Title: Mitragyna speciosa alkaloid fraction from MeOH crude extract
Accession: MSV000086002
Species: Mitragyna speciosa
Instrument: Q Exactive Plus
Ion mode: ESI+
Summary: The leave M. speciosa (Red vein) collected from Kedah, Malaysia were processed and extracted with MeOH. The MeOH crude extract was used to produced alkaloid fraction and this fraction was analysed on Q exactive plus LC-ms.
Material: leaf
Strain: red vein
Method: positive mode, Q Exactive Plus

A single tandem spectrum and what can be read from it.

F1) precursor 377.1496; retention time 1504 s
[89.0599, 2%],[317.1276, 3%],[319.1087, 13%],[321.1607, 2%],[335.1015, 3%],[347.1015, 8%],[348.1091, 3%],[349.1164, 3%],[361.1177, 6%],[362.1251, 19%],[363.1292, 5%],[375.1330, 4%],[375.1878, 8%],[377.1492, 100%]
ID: Ion formula probably C22H21N2O4+. Confidence 0.69.
Peak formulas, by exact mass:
- 317.1276 C20H17N2O2+ (C2H4O2 lost)
- 319.1087 C19H15N2O3+ (C3H6O lost)
- 321.1607 C20H21N2O2+ (C2O2 lost)
- 335.1015 C19H15N2O4+ (C3H6 lost)
- 347.1015 C20H15N2O4+ (C2H6 lost)
- 348.1091 C20H16N2O4+•
- 349.1164 C20H17N2O4+ (C2H4 lost)
- 361.1177 C21H17N2O4+ (CH4 lost)
- 362.1251 C21H18N2O4+•
- 377.1492 C22H21N2O4+ (precursor)
